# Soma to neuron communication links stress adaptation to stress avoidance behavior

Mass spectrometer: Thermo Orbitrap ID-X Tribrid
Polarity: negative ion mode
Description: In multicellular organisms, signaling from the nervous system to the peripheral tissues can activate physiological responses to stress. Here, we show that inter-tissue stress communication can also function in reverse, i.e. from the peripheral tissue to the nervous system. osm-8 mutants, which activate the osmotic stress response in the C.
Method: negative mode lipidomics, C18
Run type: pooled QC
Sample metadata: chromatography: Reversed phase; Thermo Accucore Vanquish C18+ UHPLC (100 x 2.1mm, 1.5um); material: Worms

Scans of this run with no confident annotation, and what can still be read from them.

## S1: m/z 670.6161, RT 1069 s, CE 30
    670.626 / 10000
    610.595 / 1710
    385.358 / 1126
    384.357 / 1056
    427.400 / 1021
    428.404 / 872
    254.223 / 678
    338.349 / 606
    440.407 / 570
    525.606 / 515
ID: Tentative composition C41H82NO5-. What was isolated is the M+2 isotope of that ion. The spectrum may be mixed.

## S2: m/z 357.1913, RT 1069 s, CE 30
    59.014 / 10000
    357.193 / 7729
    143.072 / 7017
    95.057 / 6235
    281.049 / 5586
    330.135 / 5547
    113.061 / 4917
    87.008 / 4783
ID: Ion formula C18H29O7-; adduct and structure open. This scan alone may not settle the call. (p = 0.97).
Annotated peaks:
  357.193: precursor
  143.072: C7H11O3-
  113.061: C6H9O2-
  87.008: C3H3O3-
  59.014: C2H3O2-

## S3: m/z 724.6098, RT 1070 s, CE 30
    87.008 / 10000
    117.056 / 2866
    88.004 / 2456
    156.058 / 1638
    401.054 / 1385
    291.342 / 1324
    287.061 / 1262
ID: Formula candidates: C43H82NO7-, score 0.71. If right, neutral C41H79NO5, [M+CH3COO]-. Assuming C43H82NO7-: peaks explained: 117.056 C5H9O3-, 88.004 C2H2NO3-, 87.008 C3H3O3-.

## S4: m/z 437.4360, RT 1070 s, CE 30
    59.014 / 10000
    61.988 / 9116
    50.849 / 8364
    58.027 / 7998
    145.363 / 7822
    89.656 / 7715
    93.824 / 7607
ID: Tentative composition C29H57O2-. This scan alone may not settle the call. Some main peaks are unassigned, so the spectrum may be mixed.

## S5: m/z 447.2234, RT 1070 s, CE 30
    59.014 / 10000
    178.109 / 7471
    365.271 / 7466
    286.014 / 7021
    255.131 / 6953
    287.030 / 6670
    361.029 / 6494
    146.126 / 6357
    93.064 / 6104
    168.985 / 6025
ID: Tentative composition C21H35O10-. This scan alone may not settle the call. Some main peaks are unassigned, so the spectrum may be mixed.

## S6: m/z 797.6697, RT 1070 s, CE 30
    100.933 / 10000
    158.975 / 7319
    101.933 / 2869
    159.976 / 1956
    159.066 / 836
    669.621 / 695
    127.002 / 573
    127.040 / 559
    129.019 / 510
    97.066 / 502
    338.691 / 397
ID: Unassigned. The spectrum may be mixed.

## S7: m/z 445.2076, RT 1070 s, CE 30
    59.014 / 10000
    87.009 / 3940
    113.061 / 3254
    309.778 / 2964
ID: Tentative composition C21H33O10-. (p = 0.57).
Annotated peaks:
  113.061: C6H9O2-
  87.009: C3H3O3-
  59.014: C2H3O2-

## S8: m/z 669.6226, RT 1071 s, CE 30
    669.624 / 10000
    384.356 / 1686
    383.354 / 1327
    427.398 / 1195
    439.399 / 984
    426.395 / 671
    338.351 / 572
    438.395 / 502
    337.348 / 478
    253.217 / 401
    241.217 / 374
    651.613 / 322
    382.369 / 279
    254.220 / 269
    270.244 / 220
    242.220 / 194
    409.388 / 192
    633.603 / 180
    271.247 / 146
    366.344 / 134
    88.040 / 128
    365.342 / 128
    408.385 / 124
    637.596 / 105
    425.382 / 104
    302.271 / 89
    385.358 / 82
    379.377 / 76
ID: Ion formula C41H82NO5-; adduct and structure open. What was isolated is the M+1 isotope of that ion.

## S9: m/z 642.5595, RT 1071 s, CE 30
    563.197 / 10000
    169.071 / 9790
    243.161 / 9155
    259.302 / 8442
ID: Ion formula C39H77ClNO3-; adduct and structure open. Another ion of the same compound would help confirm this. Some main peaks are unassigned, so the spectrum may be mixed.

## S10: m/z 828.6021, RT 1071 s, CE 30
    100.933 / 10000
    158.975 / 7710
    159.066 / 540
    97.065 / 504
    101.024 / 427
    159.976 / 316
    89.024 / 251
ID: Unknown.

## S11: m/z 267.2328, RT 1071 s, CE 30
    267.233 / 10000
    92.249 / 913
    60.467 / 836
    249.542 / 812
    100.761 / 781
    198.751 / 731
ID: Tentative composition C17H31O2-. This scan alone may not settle the call.

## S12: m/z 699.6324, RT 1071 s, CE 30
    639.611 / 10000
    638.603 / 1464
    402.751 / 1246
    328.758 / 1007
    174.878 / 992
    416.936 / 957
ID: Reads as inorganic or metal-containing ion. (p = 0.65)

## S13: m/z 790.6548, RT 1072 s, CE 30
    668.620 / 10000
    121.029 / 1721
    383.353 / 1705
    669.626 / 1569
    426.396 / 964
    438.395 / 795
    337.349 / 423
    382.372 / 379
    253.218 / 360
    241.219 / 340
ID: Tentative composition C48H88NO7-. (p = 0.85).
Annotated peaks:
  668.620: C41H82NO5-
  438.395: C27H52NO3-
  426.396: C26H52NO3-
  383.353: C24H47O3-
  121.029: C7H5O2-

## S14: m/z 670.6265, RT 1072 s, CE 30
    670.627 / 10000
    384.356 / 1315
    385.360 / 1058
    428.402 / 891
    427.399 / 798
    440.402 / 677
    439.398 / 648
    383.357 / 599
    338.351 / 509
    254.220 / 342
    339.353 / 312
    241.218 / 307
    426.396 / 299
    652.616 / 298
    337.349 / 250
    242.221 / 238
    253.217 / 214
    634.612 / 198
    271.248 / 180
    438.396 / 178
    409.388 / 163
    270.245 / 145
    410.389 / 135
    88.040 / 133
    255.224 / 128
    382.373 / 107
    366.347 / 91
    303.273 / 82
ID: Precursor loses H2O to 652.616.

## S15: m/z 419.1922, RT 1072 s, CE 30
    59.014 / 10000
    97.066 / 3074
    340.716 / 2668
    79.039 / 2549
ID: Ion formula C19H31O10-; adduct and structure open. This scan alone may not settle the call. (p = 0.96) The spectrum may be mixed.
Annotated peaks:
  97.066: C6H9O-
  79.039: C2H7O3-
  59.014: C2H3O2-

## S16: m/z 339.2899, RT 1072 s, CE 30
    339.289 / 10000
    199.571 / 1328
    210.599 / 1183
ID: Tentative composition C21H39O3-. This scan alone may not settle the call.

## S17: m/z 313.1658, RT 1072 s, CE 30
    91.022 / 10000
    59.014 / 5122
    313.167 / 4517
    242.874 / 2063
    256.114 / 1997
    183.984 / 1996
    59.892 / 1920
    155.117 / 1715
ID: Tentative composition C16H25O6-. This scan alone may not settle the call. Some main peaks are unassigned, so the spectrum may be mixed. The spectrum may be mixed.

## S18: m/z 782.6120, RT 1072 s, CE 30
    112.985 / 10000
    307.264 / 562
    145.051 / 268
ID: Probably Cer 41:0;O4, C41H83NO5, as [M+CF3COO]-. Another ion of the same compound would help confirm this. (p = 0.86).
Annotated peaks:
  307.264: C20H35O2-
  112.985: C2F3O2-

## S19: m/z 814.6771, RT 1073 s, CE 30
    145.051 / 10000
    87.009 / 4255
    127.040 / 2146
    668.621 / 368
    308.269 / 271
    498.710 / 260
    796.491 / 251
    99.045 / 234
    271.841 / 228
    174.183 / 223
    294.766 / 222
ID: No confident match or formula.
